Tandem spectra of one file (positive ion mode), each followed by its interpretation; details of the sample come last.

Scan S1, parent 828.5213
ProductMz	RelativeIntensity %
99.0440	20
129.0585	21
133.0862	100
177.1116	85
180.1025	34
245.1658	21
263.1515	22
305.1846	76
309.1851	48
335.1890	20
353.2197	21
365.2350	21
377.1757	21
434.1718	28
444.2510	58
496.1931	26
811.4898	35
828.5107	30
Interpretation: Best ion formula, uncertain: C36H78NO19+. Likely class: Organooxygen compounds. A better scan would help confirm this. Observed at 277 s.
Assigned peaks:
- 828.5107 = precursor
- 811.4898 = C36H75O19+ (NH3 lost)
- 444.2510 = C29H34NO3+
- 309.1851 = C21H25O2+
- 180.1025 = C10H14NO2+
- 177.1116 = C8H17O4+
- 133.0862 = C6H13O3+
- 99.0440 = C5H7O2+

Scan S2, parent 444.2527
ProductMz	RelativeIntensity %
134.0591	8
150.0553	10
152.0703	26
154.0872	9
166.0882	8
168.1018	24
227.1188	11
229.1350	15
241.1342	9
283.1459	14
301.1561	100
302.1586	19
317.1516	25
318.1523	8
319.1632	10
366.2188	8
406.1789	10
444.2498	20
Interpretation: Best ion formula, uncertain: C24H34N3O5+. A better scan would help confirm this. Observed at 278 s.
Assigned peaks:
- 444.2498 = precursor
- 366.2188 = C22H28N3O2+ (C2H6O3 lost)
- 319.1632 = C17H23N2O4+
- 241.1342 = C15H17N2O+
- 229.1350 = C14H17N2O+
- 227.1188 = C14H15N2O+
- 168.1018 = C9H14NO2+
- 154.0872 = C8H12NO2+
- 152.0703 = C8H10NO2+
- 150.0553 = C8H8NO2+
- 134.0591 = C8H8NO+

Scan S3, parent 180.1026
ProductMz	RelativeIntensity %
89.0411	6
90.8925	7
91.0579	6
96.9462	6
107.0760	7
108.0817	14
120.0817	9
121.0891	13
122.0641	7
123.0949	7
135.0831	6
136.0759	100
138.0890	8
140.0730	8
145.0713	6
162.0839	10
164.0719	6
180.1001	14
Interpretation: C10H14NO2+; most likely C10H13NO2 as [M+H]+. No structure assigned. Observed at 280 s.
Assigned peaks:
- 180.1001 = precursor
- 164.0719 = C9H10NO2+ (CH4 lost)
- 136.0759 = C8H10NO+ (C2H4O lost)
- 120.0817 = C8H10N+ (C2H4O2 lost)
- 108.0817 = C7H10N+ (C3H4O2 lost)

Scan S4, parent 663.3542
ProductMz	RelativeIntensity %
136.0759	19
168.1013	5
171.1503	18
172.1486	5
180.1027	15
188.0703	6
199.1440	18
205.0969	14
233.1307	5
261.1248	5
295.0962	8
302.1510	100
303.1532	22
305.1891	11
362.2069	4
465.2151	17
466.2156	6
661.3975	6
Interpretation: [M+H]+ of C35H46N6O7; probably Tynorphin, CC(C)C(N)C(=O)NC(C(=O)NC(Cc1ccc(O)cc1)C(=O)N1CCCC1C(=O)NC(Cc1c[nH]c2ccccc12)C(=O)O)C(C)C or a near isomer. Likely class: Polypeptides. Observed at 283 s.
Assigned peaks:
- 465.2151 = C25H29N4O5+
- 233.1307 = C18H17+
- 205.0969 = C11H13N2O2+
- 199.1440 = C10H19N2O2+
- 188.0703 = C11H10NO2+
- 180.1027 = C10H14NO2+
- 171.1503 = C9H19N2O+
- 168.1013 = C9H14NO2+
- 136.0759 = C8H10NO+
Possible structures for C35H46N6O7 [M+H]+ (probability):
- Tynorphin, CC(C)C(N)C(=O)NC(C(=O)NC(Cc1ccc(O)cc1)C(=O)N1CCCC1C(=O)NC(Cc1c[nH]c2ccccc12)C(=O)O)C(C)C, p=0.73
- other, p=0.27

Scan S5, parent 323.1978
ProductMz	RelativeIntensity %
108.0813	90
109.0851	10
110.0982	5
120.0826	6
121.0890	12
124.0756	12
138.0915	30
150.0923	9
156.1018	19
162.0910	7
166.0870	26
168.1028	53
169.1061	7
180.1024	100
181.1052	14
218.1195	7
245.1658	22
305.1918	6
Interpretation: Best ion formula, uncertain: C17H27N2O4+. Observed at 284 s.
Assigned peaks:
- 245.1658 = C15H21N2O+ (C2H6O3 lost)
- 218.1195 = C13H16NO2+
- 180.1024 = C10H14NO2+
- 168.1028 = C9H14NO2+
- 166.0870 = C9H12NO2+
- 162.0910 = C10H12NO+
- 156.1018 = C8H14NO2+
- 150.0923 = C9H12NO+
- 138.0915 = C8H12NO+
- 124.0756 = C7H10NO+
- 108.0813 = C7H10N+

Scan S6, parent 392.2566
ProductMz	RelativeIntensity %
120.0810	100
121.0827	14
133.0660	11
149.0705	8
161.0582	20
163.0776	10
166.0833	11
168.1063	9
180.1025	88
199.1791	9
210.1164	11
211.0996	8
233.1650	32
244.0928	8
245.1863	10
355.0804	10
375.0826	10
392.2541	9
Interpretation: C21H34N3O4+; most likely C21H33N3O4 as [M+H]+. No structure assigned. A better scan would help confirm this. Observed at 284 s.
Assigned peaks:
- 392.2541 = precursor
- 245.1863 = C12H25N2O3+
- 233.1650 = C14H21N2O+
- 199.1791 = C11H23N2O+
- 180.1025 = C10H14NO2+
- 166.0833 = C4H12N3O4+
- 161.0582 = C10H9O2+
- 149.0705 = C8H9N2O+
- 133.0660 = C9H9O+
- 120.0810 = C8H10N+
Possible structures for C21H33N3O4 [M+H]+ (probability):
- Phe-Ile-Ile, CCC(C)C(NC(=O)C(NC(=O)C(N)Cc1ccccc1)C(C)CC)C(=O)O, p=0.15
- Phe-Leu-Ile, CCC(C)C(NC(=O)C(CC(C)C)NC(=O)C(N)Cc1ccccc1)C(=O)O, p=0.10
- Phe-Leu-Leu, CC(C)CC(NC(=O)C(CC(C)C)NC(=O)C(N)Cc1ccccc1)C(=O)O, p=0.03
- Leu-Phe-Leu, CC(C)CC(N)C(=O)NC(Cc1ccccc1)C(=O)NC(CC(C)C)C(=O)O, p=0.03
- other, p=0.69

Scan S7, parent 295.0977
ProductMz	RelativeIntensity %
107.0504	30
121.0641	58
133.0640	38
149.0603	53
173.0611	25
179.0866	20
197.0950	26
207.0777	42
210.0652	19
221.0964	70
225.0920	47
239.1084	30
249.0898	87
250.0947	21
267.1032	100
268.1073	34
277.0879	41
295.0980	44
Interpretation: C18H15O4+; most likely C18H14O4 as [M+H]+. No structure assigned. Observed at 284 s.
Assigned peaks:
- 295.0980 = precursor
- 277.0879 = C18H13O3+ (H2O lost)
- 267.1032 = C17H15O3+ (CO lost)
- 249.0898 = C17H13O2+ (CH2O2 lost)
- 239.1084 = C16H15O2+ (C2O2 lost)
- 225.0920 = C15H13O2+ (C3H2O2 lost)
- 221.0964 = C16H13O+ (C2H2O3 lost)
- 207.0777 = C15H11O+ (C3H4O3 lost)
- 197.0950 = C14H13O+ (C4H2O3 lost)
- 179.0866 = C14H11+
- 173.0611 = C11H9O2+
- 149.0603 = C9H9O2+
- 133.0640 = C9H9O+
- 121.0641 = C8H9O+
- 107.0504 = C7H7O+

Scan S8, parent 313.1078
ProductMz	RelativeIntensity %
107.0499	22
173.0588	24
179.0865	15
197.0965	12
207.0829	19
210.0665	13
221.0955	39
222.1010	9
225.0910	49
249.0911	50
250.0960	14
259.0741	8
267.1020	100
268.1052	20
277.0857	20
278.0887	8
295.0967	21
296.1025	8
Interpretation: C18H17O5+; most likely C18H16O5 as [M+H]+. No structure assigned. Observed at 285 s.
Assigned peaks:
- 295.0967 = C18H15O4+ (H2O lost)
- 277.0857 = C18H13O3+ (2 H2O lost)
- 267.1020 = C17H15O3+ (CH2O2 lost)
- 259.0741 = C18H11O2+ (3 H2O lost)
- 249.0911 = C17H13O2+ (CH2O2 + H2O lost)
- 225.0910 = C15H13O2+ (C3H4O3 lost)
- 221.0955 = C16H13O+ (C2H4O4 lost)
- 197.0965 = C14H13O+
- 179.0865 = C14H11+
- 173.0588 = C11H9O2+
- 107.0499 = C7H7O+

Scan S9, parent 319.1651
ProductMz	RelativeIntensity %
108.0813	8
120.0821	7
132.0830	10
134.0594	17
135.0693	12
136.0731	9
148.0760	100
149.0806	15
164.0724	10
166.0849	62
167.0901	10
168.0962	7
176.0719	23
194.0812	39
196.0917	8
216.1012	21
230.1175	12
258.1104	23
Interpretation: C17H23N2O4+; most likely C17H22N2O4 as [M+H]+. No structure assigned. Observed at 292 s.
Assigned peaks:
- 258.1104 = C15H16NO3+ (C2H7NO lost)
- 230.1175 = C14H16NO2+ (C3H7NO2 lost)
- 216.1012 = C13H14NO2+
- 194.0812 = C10H12NO3+
- 176.0719 = C10H10NO2+
- 166.0849 = C9H12NO2+
- 148.0760 = C9H10NO+
- 134.0594 = C8H8NO+
- 120.0821 = C8H10N+
- 108.0813 = C7H10N+

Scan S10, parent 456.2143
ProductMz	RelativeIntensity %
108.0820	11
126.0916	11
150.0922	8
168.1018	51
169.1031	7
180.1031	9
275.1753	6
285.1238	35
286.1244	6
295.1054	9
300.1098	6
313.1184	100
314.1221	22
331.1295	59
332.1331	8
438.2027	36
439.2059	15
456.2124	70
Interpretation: C24H30N3O6+; most likely C24H29N3O6 as [M+H]+. No structure assigned. A better scan would help confirm this. Observed at 298 s.
Assigned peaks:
- 456.2124 = precursor
- 438.2027 = C24H28N3O5+ (H2O lost)
- 295.1054 = C17H15N2O3+
- 275.1753 = C16H23N2O2+
- 180.1031 = C10H14NO2+
- 168.1018 = C9H14NO2+
- 150.0922 = C9H12NO+
- 126.0916 = C7H12NO+
- 108.0820 = C7H10N+

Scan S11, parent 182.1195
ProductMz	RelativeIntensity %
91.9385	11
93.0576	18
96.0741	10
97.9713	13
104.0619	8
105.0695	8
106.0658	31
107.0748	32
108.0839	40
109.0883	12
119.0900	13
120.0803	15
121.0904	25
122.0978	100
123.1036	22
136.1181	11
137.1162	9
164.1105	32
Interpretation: Best ion formula, uncertain: C10H16NO2+. Observed at 344 s.

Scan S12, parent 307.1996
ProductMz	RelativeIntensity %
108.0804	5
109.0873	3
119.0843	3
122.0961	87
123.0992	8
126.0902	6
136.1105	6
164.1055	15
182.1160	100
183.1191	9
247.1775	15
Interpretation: Best ion formula, uncertain: C17H27N2O3+. Observed at 345 s.
Assigned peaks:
- 247.1775 = C15H23N2O+ (C2H4O2 lost)
- 182.1160 = C10H16NO2+
- 164.1055 = C10H14NO+
- 136.1105 = C9H14N+
- 126.0902 = C7H12NO+
- 122.0961 = C8H12N+
- 108.0804 = C7H10N+

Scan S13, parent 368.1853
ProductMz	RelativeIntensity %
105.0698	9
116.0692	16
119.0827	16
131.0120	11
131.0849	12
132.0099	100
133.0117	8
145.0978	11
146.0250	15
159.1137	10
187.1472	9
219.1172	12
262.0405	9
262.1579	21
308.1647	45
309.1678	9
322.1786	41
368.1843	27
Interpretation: C19H30NO4S+; most likely C19H29NO4S as [M+H]+. No structure assigned. Observed at 402 s.
Assigned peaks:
- 368.1843 = precursor
- 308.1647 = C17H26NO2S+ (C2H4O2 lost)
- 262.1579 = C19H20N+
- 187.1472 = C14H19+
- 132.0099 = C4H6NO2S+
- 131.0849 = C10H11+
- 116.0692 = C5H10NO2+
- 105.0698 = C8H9+

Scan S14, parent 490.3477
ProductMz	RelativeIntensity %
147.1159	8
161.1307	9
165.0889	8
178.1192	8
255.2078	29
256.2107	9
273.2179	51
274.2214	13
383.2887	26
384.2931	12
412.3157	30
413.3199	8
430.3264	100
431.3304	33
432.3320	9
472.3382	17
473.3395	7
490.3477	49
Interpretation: Best ion formula, uncertain: C29H48NO5+. A better scan would help confirm this. Observed at 403 s.
Assigned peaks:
- 490.3477 = precursor
- 472.3382 = C29H46NO4+ (H2O lost)
- 430.3264 = C27H44NO3+ (C2H4O2 lost)
- 273.2179 = C19H29O+
- 255.2078 = C19H27+
- 165.0889 = C10H13O2+
- 161.1307 = C12H17+
- 147.1159 = C11H15+

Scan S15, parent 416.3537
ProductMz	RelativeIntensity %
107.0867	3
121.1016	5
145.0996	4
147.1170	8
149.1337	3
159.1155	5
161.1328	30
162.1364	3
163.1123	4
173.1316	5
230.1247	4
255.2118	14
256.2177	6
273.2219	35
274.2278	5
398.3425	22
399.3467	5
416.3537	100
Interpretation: Likely Tomatidine, CC1CCC2(NC1)OC1CC3C4CCC5CC(O)CCC5(C)C4CCC3(C)C1C2C (C27H45NO2, [M+H]+). Observed at 405 s.
Assigned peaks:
- 416.3537 = precursor
- 398.3425 = C27H44NO+ (H2O lost)
- 273.2219 = C19H29O+
- 255.2118 = C19H27+
- 173.1316 = C13H17+
- 163.1123 = C11H15O+
- 161.1328 = C12H17+
- 159.1155 = C12H15+
- 149.1337 = C11H17+
- 147.1170 = C11H15+
- 145.0996 = C11H13+
- 121.1016 = C9H13+
- 107.0867 = C8H11+
Possible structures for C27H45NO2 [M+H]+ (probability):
- Tomatidine, CC1CCC2(NC1)OC1CC3C4CCC5CC(O)CCC5(C)C4CCC3(C)C1C2C, p=0.87
- other, p=0.13

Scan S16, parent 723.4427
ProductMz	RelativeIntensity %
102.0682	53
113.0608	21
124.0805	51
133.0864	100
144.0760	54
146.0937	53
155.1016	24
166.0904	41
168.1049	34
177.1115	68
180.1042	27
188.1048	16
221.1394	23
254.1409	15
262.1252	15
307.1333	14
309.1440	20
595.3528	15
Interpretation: [M+H]+ of C32H66O17; probably HO-PEG16-OH, OCCOCCOCCOCCOCCOCCOCCOCCOCCOCCOCCOCCOCCOCCOCCOCCO or a near isomer. Observed at 406 s.
Assigned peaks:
- 309.1440 = C20H21O3+
- 307.1333 = C20H19O3+
- 221.1394 = C10H21O5+
- 177.1115 = C8H17O4+
- 133.0864 = C6H13O3+
- 113.0608 = C6H9O2+
Possible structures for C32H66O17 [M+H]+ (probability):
- HO-PEG16-OH, OCCOCCOCCOCCOCCOCCOCCOCCOCCOCCOCCOCCOCCOCCOCCOCCO, p=0.42
- other, p=0.58

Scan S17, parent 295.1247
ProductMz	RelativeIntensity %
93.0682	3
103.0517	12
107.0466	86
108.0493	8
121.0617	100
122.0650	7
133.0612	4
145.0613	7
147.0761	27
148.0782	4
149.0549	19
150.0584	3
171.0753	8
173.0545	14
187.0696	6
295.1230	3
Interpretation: Best ion formula, uncertain: C14H19N2O5+. Observed at 407 s.
Assigned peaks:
- 187.0696 = C7H11N2O4+
- 173.0545 = C6H9N2O4+
- 171.0753 = C7H11N2O3+
- 149.0549 = C4H9N2O4+
- 147.0761 = C5H11N2O3+
- 145.0613 = C5H9N2O3+
- 121.0617 = C3H9N2O3+
- 107.0466 = C2H7N2O3+
- 103.0517 = C3H7N2O2+

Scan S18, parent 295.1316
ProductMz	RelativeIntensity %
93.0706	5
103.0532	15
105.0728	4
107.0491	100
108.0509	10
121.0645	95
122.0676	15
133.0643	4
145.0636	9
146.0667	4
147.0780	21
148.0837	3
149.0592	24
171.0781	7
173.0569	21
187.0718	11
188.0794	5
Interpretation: C19H19O3+; most likely C19H18O3 as [M+H]+. No structure assigned. Observed at 409 s.
Assigned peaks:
- 171.0781 = C12H11O+
- 149.0592 = C9H9O2+
- 145.0636 = C10H9O+
- 133.0643 = C9H9O+
- 121.0645 = C8H9O+
- 107.0491 = C7H7O+
- 103.0532 = C8H7+
- 93.0706 = C7H9+

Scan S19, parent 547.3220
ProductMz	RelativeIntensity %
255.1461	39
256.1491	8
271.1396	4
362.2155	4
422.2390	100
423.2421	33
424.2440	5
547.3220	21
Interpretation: Best ion formula, uncertain: C32H43N4O4+. A better scan would help confirm this. Observed at 412 s.
Assigned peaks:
- 547.3220 = precursor
- 422.2390 = C25H32N3O3+

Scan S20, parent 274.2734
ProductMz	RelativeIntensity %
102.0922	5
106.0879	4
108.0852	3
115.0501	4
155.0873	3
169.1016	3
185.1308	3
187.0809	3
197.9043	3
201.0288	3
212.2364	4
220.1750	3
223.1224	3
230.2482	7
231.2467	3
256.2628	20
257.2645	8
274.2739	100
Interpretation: Best ion formula, uncertain: C16H36NO2+. Observed at 422 s.

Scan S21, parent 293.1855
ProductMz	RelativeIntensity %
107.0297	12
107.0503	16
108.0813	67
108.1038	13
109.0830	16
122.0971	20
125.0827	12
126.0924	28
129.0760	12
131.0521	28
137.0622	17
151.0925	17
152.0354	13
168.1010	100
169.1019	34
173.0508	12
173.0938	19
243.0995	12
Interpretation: C16H25N2O3+; most likely C16H24N2O3 as [M+H]+. No structure assigned. A better scan would help confirm this. Observed at 422 s.
Assigned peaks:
- 173.0938 = C12H13O+
- 168.1010 = C9H14NO2+
- 152.0354 = C7H6NO3+
- 126.0924 = C7H12NO+
- 122.0971 = C8H12N+
- 108.0813 = C7H10N+
- 107.0503 = C7H7O+

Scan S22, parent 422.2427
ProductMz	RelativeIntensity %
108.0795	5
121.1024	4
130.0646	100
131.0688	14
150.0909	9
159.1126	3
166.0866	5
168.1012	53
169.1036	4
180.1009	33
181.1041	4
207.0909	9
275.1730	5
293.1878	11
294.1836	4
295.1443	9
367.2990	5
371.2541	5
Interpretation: C25H32N3O3+; most likely C25H31N3O3 as [M+H]+. No structure assigned. Observed at 426 s.
Assigned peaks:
- 275.1730 = C16H23N2O2+
- 207.0909 = C14H11N2+
- 180.1009 = C10H14NO2+
- 168.1012 = C9H14NO2+
- 166.0866 = C9H12NO2+
- 150.0909 = C9H12NO+
- 130.0646 = C9H8N+
- 108.0795 = C7H10N+

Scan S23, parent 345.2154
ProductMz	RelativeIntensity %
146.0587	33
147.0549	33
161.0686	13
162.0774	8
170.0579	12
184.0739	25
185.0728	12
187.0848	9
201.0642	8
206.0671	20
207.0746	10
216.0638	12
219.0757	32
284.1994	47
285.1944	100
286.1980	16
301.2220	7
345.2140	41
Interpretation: C20H29N2O3+; most likely C20H28N2O3 as [M+H]+. No structure assigned. Observed at 436 s.
Assigned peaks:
- 345.2140 = precursor
- 285.1944 = C18H25N2O+ (C2H4O2 lost)
- 284.1994 = C19H26NO+ (CH3NO2 lost)
- 219.0757 = C11H11N2O3+
- 216.0638 = C12H10NO3+
- 207.0746 = C10H11N2O3+
- 201.0642 = C11H9N2O2+
- 187.0848 = C11H11N2O+
- 184.0739 = C12H10NO+
- 170.0579 = C11H8NO+
- 161.0686 = C9H9N2O+
- 147.0549 = C8H7N2O+
- 146.0587 = C9H8NO+

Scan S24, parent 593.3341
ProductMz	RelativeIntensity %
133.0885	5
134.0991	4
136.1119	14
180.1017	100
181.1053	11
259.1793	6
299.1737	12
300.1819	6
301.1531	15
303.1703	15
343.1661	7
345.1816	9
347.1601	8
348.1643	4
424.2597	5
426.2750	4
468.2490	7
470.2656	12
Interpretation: [M+H]+ of C33H44N4O6; best candidate, uncertain: Urobilinogen, CCC1=C(C)C(Cc2[nH]c(Cc3[nH]c(CC4NC(=O)C(C)=C4CC)c(C)c3CCC(=O)O)c(CCC(=O)O)c2C)NC1=O. Observed at 438 s.
Assigned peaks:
- 300.1819 = C15H26NO5+
- 259.1793 = C16H23N2O+
- 180.1017 = C10H14NO2+
- 136.1119 = C9H14N+
Possible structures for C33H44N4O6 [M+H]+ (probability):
- Urobilinogen, CCC1=C(C)C(Cc2[nH]c(Cc3[nH]c(CC4NC(=O)C(C)=C4CC)c(C)c3CCC(=O)O)c(CCC(=O)O)c2C)NC1=O, p=0.55
- CCC1=C(C)C(Cc2[nH]c(Cc3[nH]c(CC4NC(=O)C(CC)=C4C)c(C)c3CCC(=O)O)c(CCC(=O)O)c2C)NC1=O, p=0.05
- other, p=0.40

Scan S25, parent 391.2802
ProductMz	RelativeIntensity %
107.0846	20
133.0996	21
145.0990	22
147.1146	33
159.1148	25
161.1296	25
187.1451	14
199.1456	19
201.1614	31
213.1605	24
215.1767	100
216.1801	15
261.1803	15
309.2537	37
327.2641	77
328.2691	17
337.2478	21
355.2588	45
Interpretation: Best ion formula, uncertain: C24H39O4+. A better scan would help confirm this. Observed at 446 s.
Assigned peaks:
- 355.2588 = C24H35O2+ (2 H2O lost)
- 337.2478 = C24H33O+ (3 H2O lost)
- 327.2641 = C23H35O+ (CH2O2 + H2O lost)
- 309.2537 = C23H33+ (CH6O4 lost)
- 215.1767 = C16H23+
- 201.1614 = C15H21+
- 199.1456 = C15H19+
- 159.1148 = C12H15+
- 147.1146 = C11H15+
- 145.0990 = C11H13+
- 133.0996 = C10H13+
- 107.0846 = C8H11+
Possible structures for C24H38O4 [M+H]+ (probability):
- 12-Ketolithocholic acid, CC(CCC(=O)O)C1CCC2C3CCC4CC(O)CCC4(C)C3CC(=O)C12C, p=0.05
- 12alpha-hydroxy-3-oxo-5beta-cholan-24-oate, CC(CCC(=O)O)C1CCC2C3CCC4CC(=O)CCC4(C)C3CC(O)C12C, p=0.04
- 3a,7k-chenodeoxy-cholic-acid, CC(CCC(=O)O)C1CCC2C3C(=O)CC4CC(O)CCC4(C)C3CCC12C, p=0.03
- other, p=0.88

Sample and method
Sample origin: Homo sapiens
Acquired on: maXis
Study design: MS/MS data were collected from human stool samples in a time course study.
Method: maXis instrument, MS/MS
Material: stool
Project: Human Stool Study from Human Stool
